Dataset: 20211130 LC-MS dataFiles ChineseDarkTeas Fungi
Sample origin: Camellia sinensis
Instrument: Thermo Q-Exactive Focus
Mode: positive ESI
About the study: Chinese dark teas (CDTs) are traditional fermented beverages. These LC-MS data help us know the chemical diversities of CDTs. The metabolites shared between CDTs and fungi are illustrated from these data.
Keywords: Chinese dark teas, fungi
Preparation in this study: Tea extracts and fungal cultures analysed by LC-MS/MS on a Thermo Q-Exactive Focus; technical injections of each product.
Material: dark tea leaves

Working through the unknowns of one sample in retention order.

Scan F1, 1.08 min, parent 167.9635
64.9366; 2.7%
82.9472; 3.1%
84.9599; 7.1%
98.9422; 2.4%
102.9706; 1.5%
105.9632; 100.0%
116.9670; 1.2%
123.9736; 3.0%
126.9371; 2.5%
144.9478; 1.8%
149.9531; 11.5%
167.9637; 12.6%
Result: Reads as inorganic or metal-containing ion. Estimated probability 0.80.

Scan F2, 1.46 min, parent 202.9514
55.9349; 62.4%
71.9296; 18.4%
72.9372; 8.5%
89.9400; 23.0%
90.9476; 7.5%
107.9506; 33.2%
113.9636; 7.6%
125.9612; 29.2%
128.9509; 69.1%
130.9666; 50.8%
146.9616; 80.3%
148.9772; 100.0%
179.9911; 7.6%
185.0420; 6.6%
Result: Reads as inorganic or metal-containing ion. Estimated probability 0.80.

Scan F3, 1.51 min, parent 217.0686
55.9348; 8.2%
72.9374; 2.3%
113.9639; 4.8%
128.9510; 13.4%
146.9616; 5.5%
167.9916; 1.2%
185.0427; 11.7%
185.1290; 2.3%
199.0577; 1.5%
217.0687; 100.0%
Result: Reads as inorganic or metal-containing ion. Estimated probability 0.80.

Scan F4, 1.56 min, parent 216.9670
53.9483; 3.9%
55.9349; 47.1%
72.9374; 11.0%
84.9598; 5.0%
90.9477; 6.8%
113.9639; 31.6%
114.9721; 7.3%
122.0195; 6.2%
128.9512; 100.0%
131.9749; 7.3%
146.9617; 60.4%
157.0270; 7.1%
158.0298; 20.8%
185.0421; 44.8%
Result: Reads as inorganic or metal-containing ion. Estimated probability 0.80.

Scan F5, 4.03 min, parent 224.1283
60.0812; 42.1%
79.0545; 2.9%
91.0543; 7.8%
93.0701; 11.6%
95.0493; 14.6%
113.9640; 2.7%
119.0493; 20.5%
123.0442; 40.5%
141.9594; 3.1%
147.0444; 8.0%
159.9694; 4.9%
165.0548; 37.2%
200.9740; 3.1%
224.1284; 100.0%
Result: Likely tyrosine betaine, C[N+](C)(C)C(Cc1ccc(O)cc1)C(=O)O (C12H18NO3, [M]+). Estimated probability 0.74.
Candidates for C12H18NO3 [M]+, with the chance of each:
- tyrosine betaine, C[N+](C)(C)C(Cc1ccc(O)cc1)C(=O)O: 0.74
- other: 0.26
Peaks:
- 60.0812 C3H10N+ protonated trimethylamine
- 79.0545 C6H7+ loss of C6H11NO3
- 91.0543 C7H7+ benzyl/tropylium
- 93.0701 C7H9+ loss of C5H9NO3
- 95.0493 C6H7O+ loss of C6H11NO2
- 119.0493 C8H7O+ loss of C4H11NO2
- 123.0442 C7H7O2+ loss of C5H11NO
- 147.0444 C9H7O2+ loss of C3H11NO
- 165.0548 C9H9O3+ loss of C3H9N
- 224.1284 precursor

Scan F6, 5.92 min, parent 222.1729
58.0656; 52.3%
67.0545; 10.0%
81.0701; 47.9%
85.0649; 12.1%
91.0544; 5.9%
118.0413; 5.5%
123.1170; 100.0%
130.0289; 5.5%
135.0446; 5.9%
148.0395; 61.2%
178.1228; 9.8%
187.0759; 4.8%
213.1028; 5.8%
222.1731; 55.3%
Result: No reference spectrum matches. No confident formula. Small ions: 58.0656 C3H8N+.

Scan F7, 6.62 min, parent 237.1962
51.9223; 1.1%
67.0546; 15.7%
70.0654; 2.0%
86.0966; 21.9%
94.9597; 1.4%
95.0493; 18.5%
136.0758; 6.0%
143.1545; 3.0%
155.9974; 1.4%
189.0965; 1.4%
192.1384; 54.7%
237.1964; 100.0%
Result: Likely formula C14H24N2O ([M+H]+, ion C14H25N2O+). Estimated probability 0.86.
Peaks:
- 67.0546 C5H7+ loss of C9H18N2O
- 86.0966 C5H12N+ loss of C9H13NO
- 95.0493 C6H7O+ loss of C8H18N2
- 136.0758 C8H10NO+ loss of C6H15N
- 143.1545 C8H19N2+ loss of C6H6O
- 192.1384 C12H18NO+ loss of C2H7N
- 237.1964 precursor

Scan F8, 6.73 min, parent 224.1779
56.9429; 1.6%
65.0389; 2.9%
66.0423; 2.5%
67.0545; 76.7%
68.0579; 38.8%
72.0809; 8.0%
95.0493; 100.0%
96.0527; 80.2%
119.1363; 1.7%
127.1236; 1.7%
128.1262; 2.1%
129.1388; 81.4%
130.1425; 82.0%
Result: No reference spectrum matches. No confident formula. Small ions: 129.1388 C7H17N2+, 95.0493 C6H7O+, 67.0545 C5H7+.

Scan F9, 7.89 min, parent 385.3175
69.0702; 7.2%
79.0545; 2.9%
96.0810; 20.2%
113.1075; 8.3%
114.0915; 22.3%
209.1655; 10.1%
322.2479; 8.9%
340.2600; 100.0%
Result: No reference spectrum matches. Tentative formulas, best first: C20H41N4O3+ (91% of fragment height). The first would be C20H40N4O3 as [M+H]+. If C20H41N4O3+: peaks explained: 340.2600 C18H34N3O3+, 209.1655 C12H21N2O+, 114.0915 C6H12NO+, 113.1075 C6H13N2+, 96.0810 C6H10N+, 69.0702 C5H9+. Precursor loses C2H7N to 340.2600.

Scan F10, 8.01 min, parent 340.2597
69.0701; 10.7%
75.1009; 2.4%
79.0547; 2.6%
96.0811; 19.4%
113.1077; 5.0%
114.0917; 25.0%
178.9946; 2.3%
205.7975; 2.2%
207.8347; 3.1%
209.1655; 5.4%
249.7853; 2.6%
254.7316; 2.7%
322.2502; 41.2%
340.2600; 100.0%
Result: Likely O=C1CCCCCNC(=O)CCCCCNC(=O)CCCCCN1 (C18H33N3O3, [M+H]+). Estimated probability 0.73.
Candidates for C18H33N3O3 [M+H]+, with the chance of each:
- O=C1CCCCCNC(=O)CCCCCNC(=O)CCCCCN1: 0.73
- other: 0.27
Peaks:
- 69.0701 C5H9+
- 79.0547 C6H7+
- 96.0811 C6H10N+
- 113.1077 C6H13N2+
- 114.0917 C6H12NO+
- 209.1655 C12H21N2O+ loss of C6H13NO2
- 322.2502 C18H32N3O2+ loss of H2O
- 340.2600 precursor

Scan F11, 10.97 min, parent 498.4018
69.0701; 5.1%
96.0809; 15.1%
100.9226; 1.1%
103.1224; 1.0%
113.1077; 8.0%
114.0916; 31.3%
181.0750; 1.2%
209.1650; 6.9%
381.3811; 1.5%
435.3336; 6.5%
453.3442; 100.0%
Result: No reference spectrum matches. Tentative formulas, best first: C26H52N5O4+ (87% of fragment height). The first would be C26H51N5O4 as [M+H]+. If C26H52N5O4+: fragment formulas: 453.3442 C24H45N4O4+, 435.3336 C24H43N4O3+, 209.1650 C12H21N2O+, 114.0916 C6H12NO+, 113.1077 C6H13N2+, 96.0809 C6H10N+, 69.0701 C5H9+. Precursor loses C2H7N to 453.3442.

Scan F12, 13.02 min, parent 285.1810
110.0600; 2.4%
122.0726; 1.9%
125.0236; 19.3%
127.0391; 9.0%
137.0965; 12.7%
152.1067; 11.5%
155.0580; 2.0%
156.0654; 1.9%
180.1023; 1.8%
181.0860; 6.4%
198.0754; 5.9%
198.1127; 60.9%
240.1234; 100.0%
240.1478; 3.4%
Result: Tentative composition C14H25N2O4+. Estimated probability 0.70.
Peaks:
- 125.0236 C6H5O3+ loss of C8H20N2O
- 127.0391 C6H7O3+ loss of C8H18N2O
- 137.0965 C9H13O+ loss of C5H12N2O3
- 152.1067 C9H14NO+ loss of C5H11NO3
- 181.0860 C10H13O3+ loss of C4H12N2O
- 198.1127 C10H16NO3+ loss of C4H9NO
- 240.1234 C12H18NO4+ loss of C2H7N

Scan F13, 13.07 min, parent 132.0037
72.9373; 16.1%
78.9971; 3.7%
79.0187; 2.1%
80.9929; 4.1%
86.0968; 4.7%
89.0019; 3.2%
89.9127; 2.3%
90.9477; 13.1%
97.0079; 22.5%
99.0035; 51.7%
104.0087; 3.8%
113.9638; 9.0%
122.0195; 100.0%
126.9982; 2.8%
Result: Likely magnesium adduct ion: MgC4H5O2Na+. This scan alone may not settle the call. Estimated probability 0.92.

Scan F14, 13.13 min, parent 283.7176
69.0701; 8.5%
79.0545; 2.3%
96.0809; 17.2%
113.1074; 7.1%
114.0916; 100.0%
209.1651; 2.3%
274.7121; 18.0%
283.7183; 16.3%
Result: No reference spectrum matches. No confident formula. Small ions: 69.0701 C5H9+.

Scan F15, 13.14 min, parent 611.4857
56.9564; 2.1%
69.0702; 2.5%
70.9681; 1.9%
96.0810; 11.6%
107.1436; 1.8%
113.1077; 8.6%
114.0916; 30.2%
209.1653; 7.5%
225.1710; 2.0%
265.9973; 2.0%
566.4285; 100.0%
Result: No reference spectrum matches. Tentative formulas, best first: C32H63N6O5+ (83% of fragment height). Precursor loses C2H7N to 566.4285. Small ions: 114.0916 C6H12NO+, 113.1077 C6H13N2+, 96.0810 C6H10N+.

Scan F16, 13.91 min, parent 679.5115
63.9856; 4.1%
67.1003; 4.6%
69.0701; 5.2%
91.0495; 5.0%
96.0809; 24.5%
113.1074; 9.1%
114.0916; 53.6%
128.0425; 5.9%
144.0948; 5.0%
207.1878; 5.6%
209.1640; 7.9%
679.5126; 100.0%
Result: Tentatively O=C1CCCCCNC(=O)CCCCCNC(=O)CCCCCNC(=O)CCCCCNC(=O)CCCCCNC(=O)CCCCCN1 (C36H66N6O6, [M+H]+). Estimated probability 0.69.
Candidates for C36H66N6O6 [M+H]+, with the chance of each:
- O=C1CCCCCNC(=O)CCCCCNC(=O)CCCCCNC(=O)CCCCCNC(=O)CCCCCNC(=O)CCCCCN1: 0.69
- other: 0.31
Peaks:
- 69.0701 C5H9+
- 91.0495 C2H7N2O2+
- 96.0809 C6H10N+
- 113.1074 C6H13N2+
- 114.0916 C6H12NO+
- 209.1640 C10H19N5+•
- 679.5126 precursor

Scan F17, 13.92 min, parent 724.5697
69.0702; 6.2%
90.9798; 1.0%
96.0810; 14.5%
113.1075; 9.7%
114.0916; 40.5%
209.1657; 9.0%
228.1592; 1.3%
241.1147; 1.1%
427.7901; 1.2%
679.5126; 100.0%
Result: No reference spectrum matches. No confident formula. Precursor loses C2H7N to 679.5126. Small ions: 114.0916 C6H12NO+, 113.1075 C6H13N2+, 96.0810 C6H10N+, 69.0702 C5H9+.

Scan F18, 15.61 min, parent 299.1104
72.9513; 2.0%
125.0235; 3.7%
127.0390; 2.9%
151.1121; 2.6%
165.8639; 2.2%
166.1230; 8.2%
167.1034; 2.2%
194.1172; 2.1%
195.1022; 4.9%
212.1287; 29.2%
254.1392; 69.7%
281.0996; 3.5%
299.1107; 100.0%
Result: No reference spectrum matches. No confident formula.

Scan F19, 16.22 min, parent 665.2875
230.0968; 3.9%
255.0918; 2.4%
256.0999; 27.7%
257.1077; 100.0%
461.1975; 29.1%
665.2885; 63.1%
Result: Tentative composition C40H37N6O4+. Estimated probability 0.60.
Candidates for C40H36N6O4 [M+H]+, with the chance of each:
- Asperazine, O=C1NC(Cc2c[nH]c3c(C45c6ccccc6NC4CN4C(=O)C(Cc6ccccc6)NC(=O)C45)cccc23)C(=O)NC1Cc1ccccc1: 0.23
- Luchunazine D, O=C1NC(Cc2c(-c3cccc4c(CC5NC(=O)C(Cc6ccccc6)NC5=O)c[nH]c34)[nH]c3ccccc23)C(=O)NC1Cc1ccccc1: 0.09
- other: 0.68
Peaks:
- 256.0999 C18H12N2+•
- 257.1077 C18H13N2+
- 461.1975 C29H25N4O2+
- 665.2885 precursor

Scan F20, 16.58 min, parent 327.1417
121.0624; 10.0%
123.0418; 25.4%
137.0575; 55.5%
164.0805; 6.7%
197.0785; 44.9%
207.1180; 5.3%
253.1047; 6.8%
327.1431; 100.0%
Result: Likely formula C14H24O7 ([M+Na]+, ion C14H24NaO7+). Estimated probability 0.85.
Peaks:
- 121.0624 C6H10NaO+
- 123.0418 C5H8NaO2+
- 137.0575 C6H10NaO2+ loss of C8H14O5
- 197.0785 C8H14NaO4+ loss of C6H10O3
- 253.1047 C11H18NaO5+ loss of C3H6O2
- 327.1431 precursor

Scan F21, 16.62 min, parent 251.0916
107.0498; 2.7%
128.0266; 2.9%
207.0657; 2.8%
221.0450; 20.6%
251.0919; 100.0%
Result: Likely formula C13H14O5 ([M+H]+, ion C13H15O5+). Estimated probability 0.74.
Candidates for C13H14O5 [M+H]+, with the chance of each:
- 5,6,7-trimethoxy-4-methylchromen-2-one, COc1cc2oc(=O)cc(C)c2c(OC)c1OC: 0.26
- COc1c(OC)c(O)c2c(=O)cc(C)oc2c1C: 0.10
- 5,6,7-trimethoxy-2-methylchromen-4-one, COc1cc2oc(C)cc(=O)c2c(OC)c1OC: 0.08
- Talamin B, COc1cc(O)c2c(=O)c(C)c(C)oc2c1OC: 0.05
- other: 0.51
Peaks:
- 107.0498 C7H7O+ loss of C6H8O4
- 207.0657 C11H11O4+ loss of C2H4O
- 221.0450 C11H9O5+ loss of C2H6
- 251.0919 precursor

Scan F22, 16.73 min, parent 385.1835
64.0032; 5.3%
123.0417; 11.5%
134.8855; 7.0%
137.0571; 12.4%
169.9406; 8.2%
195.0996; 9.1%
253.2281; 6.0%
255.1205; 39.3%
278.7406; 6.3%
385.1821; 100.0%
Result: Tentative composition C17H30NaO8+. Estimated probability 0.72.
Peaks:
- 123.0417 C5H8NaO2+
- 137.0571 C6H10NaO2+
- 195.0996 C9H16NaO3+ loss of C8H14O5
- 255.1205 C11H20NaO5+ loss of C6H10O3
- 385.1821 precursor

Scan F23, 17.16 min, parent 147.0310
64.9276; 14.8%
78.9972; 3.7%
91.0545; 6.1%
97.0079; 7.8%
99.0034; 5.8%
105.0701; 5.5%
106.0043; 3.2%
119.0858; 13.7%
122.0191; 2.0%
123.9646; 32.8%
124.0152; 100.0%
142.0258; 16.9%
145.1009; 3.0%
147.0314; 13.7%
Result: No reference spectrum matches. No confident formula.

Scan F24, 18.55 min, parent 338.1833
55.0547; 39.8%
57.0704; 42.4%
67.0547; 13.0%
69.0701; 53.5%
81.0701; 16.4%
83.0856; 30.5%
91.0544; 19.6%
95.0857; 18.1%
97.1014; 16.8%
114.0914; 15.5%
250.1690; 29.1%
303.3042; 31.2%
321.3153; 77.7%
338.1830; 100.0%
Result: The ion is C22H25O3+. What was isolated is the M+1 isotope of that ion. Estimated probability 0.95.

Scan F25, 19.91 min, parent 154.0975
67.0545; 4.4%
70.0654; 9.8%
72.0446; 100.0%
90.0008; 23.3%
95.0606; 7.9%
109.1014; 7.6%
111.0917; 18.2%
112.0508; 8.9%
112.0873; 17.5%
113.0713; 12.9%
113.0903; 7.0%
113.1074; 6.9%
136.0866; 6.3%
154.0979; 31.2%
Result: Likely formula C7H11N3O ([M+H]+, ion C7H12N3O+). Estimated probability 0.79.
Peaks:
- 67.0545 C5H7+ loss of C2H5N3O
- 70.0654 C4H8N+ loss of C3H4N2O
- 72.0446 C3H6NO+ loss of C4H6N2
- 95.0606 C5H7N2+ loss of C2H5NO
- 111.0917 C6H11N2+ loss of HNCO
- 112.0508 C4H6N3O+ loss of C3H6
- 112.0873 C5H10N3+ loss of C2H2O
- 113.0713 C5H9N2O+ loss of C2H3N
- 136.0866 C7H10N3+ loss of H2O
- 154.0979 precursor

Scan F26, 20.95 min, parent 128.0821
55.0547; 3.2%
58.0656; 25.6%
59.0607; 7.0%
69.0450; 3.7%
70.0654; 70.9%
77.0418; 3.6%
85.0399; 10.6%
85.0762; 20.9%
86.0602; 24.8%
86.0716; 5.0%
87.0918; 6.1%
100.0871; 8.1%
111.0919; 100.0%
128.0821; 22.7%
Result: Tentative composition C5H10N3O+. Estimated probability 0.80.
Peaks:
- 58.0656 C3H8N+ loss of C2H2N2O
- 59.0607 C2H7N2+ loss of C3H3NO
- 70.0654 C4H8N+ loss of CH2N2O
- 85.0399 C3H5N2O+ loss of C2H5N
- 85.0762 C4H9N2+ loss of HNCO
- 86.0602 C4H8NO+ loss of CH2N2
- 86.0716 C3H8N3+ loss of C2H2O
- 100.0871 C4H10N3+ loss of CO
- 128.0821 precursor

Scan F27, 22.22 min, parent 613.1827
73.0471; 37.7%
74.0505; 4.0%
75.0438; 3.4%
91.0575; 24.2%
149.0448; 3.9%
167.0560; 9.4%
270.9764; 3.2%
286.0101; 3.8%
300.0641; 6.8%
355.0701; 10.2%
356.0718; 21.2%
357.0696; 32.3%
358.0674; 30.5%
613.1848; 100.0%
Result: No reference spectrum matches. No confident formula. Small ions: 149.0448 C5H9O5+, 75.0438 C3H7O2+.
